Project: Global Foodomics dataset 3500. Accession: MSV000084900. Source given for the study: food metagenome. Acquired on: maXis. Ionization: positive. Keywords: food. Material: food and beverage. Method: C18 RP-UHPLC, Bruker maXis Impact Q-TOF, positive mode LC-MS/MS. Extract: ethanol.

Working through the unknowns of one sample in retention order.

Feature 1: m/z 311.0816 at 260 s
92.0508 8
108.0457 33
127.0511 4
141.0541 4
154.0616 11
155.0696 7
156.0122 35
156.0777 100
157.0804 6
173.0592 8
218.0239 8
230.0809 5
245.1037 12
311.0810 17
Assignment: [M+H]+ of C12H14N4O4S, probably Sulfadimethoxine, COc1cc(NS(=O)(=O)c2ccc(N)cc2)nc(OC)n1. Class: Benzene and substituted derivatives.
Chance of each structure for C12H14N4O4S [M+H]+: Sulfadimethoxine, COc1cc(NS(=O)(=O)c2ccc(N)cc2)nc(OC)n1, p=0.79; sulphamoprine, COc1cc(OC)nc(NS(=O)(=O)c2ccc(N)cc2)n1, p=0.09; Sulfadoxine, COc1ncnc(NS(=O)(=O)c2ccc(N)cc2)c1OC, p=0.05; none of these, p=0.07

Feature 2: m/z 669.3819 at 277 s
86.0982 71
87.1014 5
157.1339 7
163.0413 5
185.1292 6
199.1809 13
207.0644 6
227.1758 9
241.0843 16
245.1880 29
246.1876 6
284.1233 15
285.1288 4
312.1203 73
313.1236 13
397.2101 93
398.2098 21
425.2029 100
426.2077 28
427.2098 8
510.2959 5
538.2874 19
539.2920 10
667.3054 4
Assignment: Ion C31H53N6O10+, likely [M+H]+ of C31H52N6O10; structure open.

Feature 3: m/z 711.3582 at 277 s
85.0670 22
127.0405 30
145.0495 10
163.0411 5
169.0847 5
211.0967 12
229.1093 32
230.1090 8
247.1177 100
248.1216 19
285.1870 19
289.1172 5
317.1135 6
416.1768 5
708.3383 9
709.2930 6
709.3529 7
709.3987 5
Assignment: Ion formula probably C36H55O14+.

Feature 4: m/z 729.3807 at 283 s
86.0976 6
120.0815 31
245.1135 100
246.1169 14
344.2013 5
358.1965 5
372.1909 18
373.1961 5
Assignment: Ion C36H53N6O10+, likely [M+H]+ of C36H52N6O10; structure open. Class: Polypeptides.

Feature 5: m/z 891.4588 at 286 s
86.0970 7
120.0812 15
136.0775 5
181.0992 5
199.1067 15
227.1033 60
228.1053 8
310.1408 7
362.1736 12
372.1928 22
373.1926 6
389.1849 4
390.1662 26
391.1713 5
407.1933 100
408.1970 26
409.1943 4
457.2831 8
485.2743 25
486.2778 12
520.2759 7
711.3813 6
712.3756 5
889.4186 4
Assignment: Fragments with one fitting formula: 136.0775 C8H10NO+, 120.0812 C8H10N+, 86.0970 C5H12N+.

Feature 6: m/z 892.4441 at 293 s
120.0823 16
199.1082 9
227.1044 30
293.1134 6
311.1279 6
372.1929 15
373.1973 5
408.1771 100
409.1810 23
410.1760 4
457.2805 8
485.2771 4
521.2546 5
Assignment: Ion C45H62N7O12+, likely [M+H]+ of C45H61N7O12; structure open. A better scan would help confirm this.

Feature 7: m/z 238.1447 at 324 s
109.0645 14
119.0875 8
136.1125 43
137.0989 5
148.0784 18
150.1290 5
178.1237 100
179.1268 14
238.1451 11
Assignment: Ion C13H20NO3+, likely [M+H]+ of C13H19NO3; structure open.

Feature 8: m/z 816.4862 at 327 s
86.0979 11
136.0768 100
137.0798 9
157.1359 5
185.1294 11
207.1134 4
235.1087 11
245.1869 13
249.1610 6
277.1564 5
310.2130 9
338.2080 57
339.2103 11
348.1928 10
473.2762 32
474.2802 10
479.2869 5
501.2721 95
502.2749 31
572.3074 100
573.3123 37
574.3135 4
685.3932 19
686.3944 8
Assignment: Ion C41H66N7O10+, likely [M+H]+ of C41H65N7O10; structure open.
